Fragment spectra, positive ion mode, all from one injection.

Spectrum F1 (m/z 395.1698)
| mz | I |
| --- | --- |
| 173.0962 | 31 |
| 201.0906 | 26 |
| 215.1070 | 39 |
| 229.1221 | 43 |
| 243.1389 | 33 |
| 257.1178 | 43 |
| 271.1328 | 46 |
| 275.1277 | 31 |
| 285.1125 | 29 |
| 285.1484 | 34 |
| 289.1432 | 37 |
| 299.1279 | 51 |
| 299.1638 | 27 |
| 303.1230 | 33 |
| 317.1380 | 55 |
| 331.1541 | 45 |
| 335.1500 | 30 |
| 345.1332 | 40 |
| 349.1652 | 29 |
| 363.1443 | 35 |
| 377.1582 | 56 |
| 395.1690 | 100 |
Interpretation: Neutral losses: CH4O to 363.1443, C2H4O2 to 335.1500, CH2O2 + H2O to 331.1541, C6H12O6 to 215.1070. Likely formula C20H26O8 ([M+H]+, ion C20H27O8+). Elutes at 394 s.

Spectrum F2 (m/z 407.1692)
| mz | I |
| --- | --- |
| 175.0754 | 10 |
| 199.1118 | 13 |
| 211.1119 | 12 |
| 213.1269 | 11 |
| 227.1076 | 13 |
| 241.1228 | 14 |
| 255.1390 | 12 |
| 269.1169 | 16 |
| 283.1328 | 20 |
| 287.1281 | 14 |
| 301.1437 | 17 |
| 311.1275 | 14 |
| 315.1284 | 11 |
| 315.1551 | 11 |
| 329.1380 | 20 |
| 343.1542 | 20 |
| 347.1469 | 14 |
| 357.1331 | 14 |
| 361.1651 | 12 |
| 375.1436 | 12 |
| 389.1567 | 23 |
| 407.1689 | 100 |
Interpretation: Neutral losses: CH4O to 375.1436, CH2O2 to 361.1651, CH2O2 + H2O to 343.1542. Likely formula C21H26O8 ([M+H]+, ion C21H27O8+). Elutes at 389 s.

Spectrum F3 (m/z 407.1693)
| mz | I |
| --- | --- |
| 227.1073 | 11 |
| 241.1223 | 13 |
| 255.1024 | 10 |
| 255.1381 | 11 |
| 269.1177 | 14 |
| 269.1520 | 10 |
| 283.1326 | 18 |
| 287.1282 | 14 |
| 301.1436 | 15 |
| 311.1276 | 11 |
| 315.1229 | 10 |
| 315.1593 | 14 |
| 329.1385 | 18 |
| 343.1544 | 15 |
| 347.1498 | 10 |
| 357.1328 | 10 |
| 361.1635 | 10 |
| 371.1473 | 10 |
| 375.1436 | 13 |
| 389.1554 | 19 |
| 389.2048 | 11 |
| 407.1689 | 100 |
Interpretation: Neutral losses: CH4O to 375.1436, CH2O2 to 361.1635, CH2O2 + H2O to 343.1544, C6H12O6 to 227.1073. Assigned ions: 343.1544 C20H23O5+, 329.1385 C19H21O5+, 301.1436 C18H21O4+, 287.1282 C17H19O4+, 283.1326 C18H19O3+, 269.1177 C17H17O3+. Likely formula C21H26O8 ([M+H]+, ion C21H27O8+). Elutes at 396 s.

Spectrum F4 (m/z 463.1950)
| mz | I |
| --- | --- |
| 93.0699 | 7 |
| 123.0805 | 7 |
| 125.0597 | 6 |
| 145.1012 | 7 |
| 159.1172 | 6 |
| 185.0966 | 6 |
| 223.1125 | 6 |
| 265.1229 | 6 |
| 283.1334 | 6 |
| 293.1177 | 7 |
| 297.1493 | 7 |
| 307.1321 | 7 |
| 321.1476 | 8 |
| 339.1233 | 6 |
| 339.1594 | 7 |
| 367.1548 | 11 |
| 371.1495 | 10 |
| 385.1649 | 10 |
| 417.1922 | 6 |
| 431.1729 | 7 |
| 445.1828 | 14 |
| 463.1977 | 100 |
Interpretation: Ion formula probably C24H31O9+. This scan alone may not settle the call. Elutes at 407 s.

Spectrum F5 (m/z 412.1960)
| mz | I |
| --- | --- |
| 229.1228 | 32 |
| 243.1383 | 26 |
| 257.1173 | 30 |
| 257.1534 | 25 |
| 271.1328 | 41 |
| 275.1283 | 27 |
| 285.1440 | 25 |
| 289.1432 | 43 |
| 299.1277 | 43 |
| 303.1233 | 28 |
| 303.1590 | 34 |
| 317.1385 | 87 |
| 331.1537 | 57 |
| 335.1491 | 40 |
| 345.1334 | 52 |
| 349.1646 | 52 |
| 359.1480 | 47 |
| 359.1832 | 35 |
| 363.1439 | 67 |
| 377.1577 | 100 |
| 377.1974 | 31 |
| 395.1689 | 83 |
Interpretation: Neutral losses: NH3 to 395.1689. Likely formula C20H26O8 ([M+NH4]+, ion C20H30NO8+). Elutes at 405 s.

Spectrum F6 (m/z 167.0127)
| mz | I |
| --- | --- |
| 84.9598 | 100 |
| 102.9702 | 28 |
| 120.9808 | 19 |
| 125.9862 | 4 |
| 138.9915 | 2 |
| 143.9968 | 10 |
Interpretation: Reads as inorganic or metal-containing ion. Elutes at 395 s.

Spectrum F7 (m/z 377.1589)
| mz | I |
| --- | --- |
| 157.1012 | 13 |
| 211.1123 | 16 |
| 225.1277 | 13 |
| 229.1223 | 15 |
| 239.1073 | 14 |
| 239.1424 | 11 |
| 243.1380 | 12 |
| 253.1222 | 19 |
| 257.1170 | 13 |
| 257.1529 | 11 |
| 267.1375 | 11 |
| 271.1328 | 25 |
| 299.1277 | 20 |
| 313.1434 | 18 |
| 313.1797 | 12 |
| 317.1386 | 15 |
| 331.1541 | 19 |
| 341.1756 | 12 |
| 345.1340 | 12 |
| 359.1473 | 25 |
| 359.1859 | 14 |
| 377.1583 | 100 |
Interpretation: Neutral losses: CH4O to 345.1340, CH2O2 to 331.1541, C2H4O2 to 317.1386, CH2O2 + H2O to 313.1434. Ion formula C20H25O7+; adduct and structure open. Elutes at 393 s.

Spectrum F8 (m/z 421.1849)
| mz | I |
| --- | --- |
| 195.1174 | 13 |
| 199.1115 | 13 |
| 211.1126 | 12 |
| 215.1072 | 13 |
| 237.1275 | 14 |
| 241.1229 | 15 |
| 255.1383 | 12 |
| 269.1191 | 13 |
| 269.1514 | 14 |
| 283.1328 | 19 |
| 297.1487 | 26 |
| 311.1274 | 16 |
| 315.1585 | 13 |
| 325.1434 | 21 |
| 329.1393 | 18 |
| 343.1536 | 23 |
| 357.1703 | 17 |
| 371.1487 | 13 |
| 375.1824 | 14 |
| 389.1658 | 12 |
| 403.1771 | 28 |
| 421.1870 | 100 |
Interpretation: Neutral losses: CH2O2 + H2O to 357.1703, C6H12O6 to 241.1229. Likely formula C22H28O8 ([M+H]+, ion C22H29O8+). Elutes at 394 s.

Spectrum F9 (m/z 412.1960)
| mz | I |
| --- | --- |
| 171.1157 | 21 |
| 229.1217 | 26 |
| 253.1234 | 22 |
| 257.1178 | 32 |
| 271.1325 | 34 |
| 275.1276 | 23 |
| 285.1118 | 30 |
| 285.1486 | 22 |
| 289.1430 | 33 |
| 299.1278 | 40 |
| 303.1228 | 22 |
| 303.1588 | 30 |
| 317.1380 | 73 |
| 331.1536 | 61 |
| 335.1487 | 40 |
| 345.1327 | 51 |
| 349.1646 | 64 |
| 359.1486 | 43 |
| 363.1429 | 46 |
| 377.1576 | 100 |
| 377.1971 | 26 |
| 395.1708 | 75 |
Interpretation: Neutral losses: NH3 to 395.1708. Likely formula C20H26O8 ([M+NH4]+, ion C20H30NO8+). Elutes at 389 s.

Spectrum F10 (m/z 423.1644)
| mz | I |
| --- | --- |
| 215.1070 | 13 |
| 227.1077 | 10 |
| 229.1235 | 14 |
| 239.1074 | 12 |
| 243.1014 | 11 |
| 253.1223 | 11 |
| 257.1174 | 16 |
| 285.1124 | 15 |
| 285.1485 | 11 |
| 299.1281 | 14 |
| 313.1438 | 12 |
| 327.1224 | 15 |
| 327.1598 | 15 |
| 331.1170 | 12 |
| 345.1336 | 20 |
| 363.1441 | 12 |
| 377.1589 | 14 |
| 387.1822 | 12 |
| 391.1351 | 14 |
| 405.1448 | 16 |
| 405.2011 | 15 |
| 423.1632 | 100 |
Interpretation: Neutral losses: CH2O2 to 377.1589, C2H4O2 to 363.1441, C6H12O6 to 243.1014. Likely formula C21H26O9 ([M+H]+, ion C21H27O9+). Elutes at 385 s.

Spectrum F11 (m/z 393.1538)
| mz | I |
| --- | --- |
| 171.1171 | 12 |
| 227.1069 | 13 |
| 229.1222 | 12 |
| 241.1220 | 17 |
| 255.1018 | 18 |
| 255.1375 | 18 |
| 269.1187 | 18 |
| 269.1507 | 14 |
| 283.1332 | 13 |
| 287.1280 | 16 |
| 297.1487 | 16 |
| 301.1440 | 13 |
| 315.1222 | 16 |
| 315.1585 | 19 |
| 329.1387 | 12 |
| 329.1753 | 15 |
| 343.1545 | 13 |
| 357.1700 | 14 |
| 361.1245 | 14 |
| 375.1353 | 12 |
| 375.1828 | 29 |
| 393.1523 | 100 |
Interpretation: Neutral losses: CH2O2 + H2O to 329.1387. Assigned ions: 315.1585 C19H23O4+, 255.1375 C17H19O2+, 255.1018 C16H15O3+, 241.1220 C16H17O2+. Likely formula C20H24O8 ([M+H]+, ion C20H25O8+). Elutes at 403 s.

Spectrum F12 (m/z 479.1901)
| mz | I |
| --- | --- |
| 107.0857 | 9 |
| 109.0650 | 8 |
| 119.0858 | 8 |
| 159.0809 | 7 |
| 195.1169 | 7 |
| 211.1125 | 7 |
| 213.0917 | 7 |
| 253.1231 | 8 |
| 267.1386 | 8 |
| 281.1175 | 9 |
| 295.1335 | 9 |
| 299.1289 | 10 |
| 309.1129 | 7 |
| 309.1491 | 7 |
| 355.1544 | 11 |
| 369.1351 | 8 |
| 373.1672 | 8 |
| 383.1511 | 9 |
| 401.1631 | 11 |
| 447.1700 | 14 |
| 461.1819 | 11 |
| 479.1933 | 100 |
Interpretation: Likely formula C24H30O10 ([M+H]+, ion C24H31O10+). This scan alone may not settle the call. Elutes at 386 s.

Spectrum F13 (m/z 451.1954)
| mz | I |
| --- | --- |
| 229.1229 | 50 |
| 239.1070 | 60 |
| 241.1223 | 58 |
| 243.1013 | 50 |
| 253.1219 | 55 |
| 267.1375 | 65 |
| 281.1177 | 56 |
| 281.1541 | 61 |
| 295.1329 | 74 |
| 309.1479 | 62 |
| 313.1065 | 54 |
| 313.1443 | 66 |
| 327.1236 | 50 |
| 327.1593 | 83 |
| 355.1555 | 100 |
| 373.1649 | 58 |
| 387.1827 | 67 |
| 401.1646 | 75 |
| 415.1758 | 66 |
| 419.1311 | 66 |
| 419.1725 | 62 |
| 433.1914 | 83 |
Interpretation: Likely formula C23H30O9 ([M+H]+, ion C23H31O9+). Elutes at 399 s.

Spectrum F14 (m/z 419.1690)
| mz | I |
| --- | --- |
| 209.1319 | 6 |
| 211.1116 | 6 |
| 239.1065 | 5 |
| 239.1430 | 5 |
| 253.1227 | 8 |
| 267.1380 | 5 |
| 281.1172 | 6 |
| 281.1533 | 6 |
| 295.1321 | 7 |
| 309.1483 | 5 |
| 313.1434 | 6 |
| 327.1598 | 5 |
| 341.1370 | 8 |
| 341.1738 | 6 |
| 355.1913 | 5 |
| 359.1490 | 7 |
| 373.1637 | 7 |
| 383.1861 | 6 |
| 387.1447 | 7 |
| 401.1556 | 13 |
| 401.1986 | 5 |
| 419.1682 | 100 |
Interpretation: Neutral losses: CH2O2 to 373.1637, C2H4O2 to 359.1490, C6H12O6 to 239.1065. Ion formula C22H27O8+; adduct and structure open. This scan alone may not settle the call. Elutes at 388 s.

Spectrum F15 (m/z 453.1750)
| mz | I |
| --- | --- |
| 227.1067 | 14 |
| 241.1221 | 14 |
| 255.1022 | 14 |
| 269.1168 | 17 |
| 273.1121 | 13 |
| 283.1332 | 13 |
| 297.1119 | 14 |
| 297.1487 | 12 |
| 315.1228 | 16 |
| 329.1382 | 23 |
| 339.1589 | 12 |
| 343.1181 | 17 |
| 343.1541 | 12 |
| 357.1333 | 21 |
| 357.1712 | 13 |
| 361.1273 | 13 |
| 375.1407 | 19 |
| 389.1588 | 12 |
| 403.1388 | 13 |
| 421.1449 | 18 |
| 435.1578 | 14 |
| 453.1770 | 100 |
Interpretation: Neutral losses: CH2O2 + H2O to 389.1588, C6H12O6 to 273.1121. Peaks explained: 357.1333 C20H21O6+, 329.1382 C19H21O5+. Likely formula C22H28O10 ([M+H]+, ion C22H29O10+). Elutes at 385 s.

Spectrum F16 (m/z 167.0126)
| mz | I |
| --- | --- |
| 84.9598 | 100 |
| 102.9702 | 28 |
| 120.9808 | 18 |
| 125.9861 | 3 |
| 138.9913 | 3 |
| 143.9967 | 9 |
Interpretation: Reads as inorganic or metal-containing ion. Elutes at 389 s.

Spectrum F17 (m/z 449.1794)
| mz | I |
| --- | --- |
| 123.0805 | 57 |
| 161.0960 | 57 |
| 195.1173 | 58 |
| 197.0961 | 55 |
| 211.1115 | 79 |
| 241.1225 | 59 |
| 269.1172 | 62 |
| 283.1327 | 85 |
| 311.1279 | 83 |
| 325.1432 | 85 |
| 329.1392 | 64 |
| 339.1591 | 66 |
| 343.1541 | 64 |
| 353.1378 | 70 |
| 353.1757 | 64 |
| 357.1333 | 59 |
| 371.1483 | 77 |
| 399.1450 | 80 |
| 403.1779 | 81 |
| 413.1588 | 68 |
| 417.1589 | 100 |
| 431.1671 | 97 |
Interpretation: Neutral losses: 2 H2O to 413.1588, C6H12O6 to 269.1172. Likely formula C23H28O9 ([M+H]+, ion C23H29O9+). This scan alone may not settle the call. Elutes at 386 s.

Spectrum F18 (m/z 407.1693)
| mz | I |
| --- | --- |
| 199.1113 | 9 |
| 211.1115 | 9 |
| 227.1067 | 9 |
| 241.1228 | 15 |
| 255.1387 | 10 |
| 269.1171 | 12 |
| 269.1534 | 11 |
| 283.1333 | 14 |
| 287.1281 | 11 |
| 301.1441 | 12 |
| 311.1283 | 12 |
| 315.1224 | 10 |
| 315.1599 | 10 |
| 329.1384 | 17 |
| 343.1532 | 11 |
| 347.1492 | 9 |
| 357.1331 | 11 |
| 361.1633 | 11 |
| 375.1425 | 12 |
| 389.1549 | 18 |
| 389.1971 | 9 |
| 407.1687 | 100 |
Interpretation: Neutral losses: CH4O to 375.1425, CH2O2 to 361.1633, C2H4O2 to 347.1492, CH2O2 + H2O to 343.1532. Likely formula C21H26O8 ([M+H]+, ion C21H27O8+). Elutes at 402 s.

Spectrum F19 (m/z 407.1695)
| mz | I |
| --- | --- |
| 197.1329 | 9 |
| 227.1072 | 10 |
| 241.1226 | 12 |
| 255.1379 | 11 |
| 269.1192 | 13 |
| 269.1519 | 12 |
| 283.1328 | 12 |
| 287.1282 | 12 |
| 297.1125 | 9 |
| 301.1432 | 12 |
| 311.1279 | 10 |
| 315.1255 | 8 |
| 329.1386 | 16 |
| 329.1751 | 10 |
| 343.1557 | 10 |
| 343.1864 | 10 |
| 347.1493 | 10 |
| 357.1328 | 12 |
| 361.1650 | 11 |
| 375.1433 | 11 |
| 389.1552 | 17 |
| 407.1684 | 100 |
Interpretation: Neutral losses: CH4O to 375.1433, CH2O2 to 361.1650, C2H4O2 to 347.1493, C6H12O6 to 227.1072. Likely formula C21H26O8 ([M+H]+, ion C21H27O8+). Elutes at 408 s.
Possible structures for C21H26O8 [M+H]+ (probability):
  Ailantinol A, COC(=O)C(C)C1CC(=O)OC2CC3C(C)=CC(=O)C(O)C3(C)C3C(=O)OCC213 (20%)
  not listed (80%)

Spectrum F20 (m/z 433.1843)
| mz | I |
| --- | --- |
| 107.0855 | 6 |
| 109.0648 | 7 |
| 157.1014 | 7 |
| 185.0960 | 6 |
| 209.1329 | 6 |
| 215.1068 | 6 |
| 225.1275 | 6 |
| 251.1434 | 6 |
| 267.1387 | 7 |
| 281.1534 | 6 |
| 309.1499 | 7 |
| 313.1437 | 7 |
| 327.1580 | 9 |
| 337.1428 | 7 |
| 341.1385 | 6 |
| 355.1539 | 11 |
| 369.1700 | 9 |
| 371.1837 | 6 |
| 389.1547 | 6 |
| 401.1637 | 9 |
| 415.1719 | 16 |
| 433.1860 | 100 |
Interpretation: Ion formula C23H29O8+; adduct and structure open. This scan alone may not settle the call. Elutes at 399 s.

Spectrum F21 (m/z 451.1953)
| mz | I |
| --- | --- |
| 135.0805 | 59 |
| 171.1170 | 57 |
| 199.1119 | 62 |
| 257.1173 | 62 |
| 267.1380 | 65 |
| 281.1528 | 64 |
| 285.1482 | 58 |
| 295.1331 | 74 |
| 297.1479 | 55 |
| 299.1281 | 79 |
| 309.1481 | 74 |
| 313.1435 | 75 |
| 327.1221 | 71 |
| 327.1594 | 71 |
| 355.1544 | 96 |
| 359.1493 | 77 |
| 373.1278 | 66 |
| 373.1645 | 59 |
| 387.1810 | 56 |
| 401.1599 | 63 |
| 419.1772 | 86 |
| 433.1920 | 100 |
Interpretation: Likely formula C23H30O9 ([M+H]+, ion C23H31O9+). This scan alone may not settle the call. Elutes at 392 s.

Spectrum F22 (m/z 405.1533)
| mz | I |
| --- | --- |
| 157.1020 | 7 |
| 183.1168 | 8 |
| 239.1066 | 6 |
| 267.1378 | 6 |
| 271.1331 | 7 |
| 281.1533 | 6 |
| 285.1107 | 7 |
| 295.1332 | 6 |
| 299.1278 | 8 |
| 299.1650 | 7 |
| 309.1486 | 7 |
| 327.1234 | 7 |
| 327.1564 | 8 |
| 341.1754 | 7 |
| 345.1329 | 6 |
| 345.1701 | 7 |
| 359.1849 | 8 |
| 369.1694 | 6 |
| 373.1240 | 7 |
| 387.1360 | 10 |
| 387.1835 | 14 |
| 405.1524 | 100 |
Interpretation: Neutral losses: C2H4O2 to 345.1329. Fragment formulas: 299.1278 C18H19O4+, 183.1168 C14H15+. Ion formula probably C21H25O8+. Elutes at 405 s.

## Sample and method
Source given for the study: environmental samples
MS platform: Q Exactive
Material: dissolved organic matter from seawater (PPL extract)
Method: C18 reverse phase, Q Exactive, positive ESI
Setting: Station M
Extract: solid phase extraction (PPL), methanol
Study: Lab ETNP 2017 and 2018
Tags: DOM, marine metabolomes
Repository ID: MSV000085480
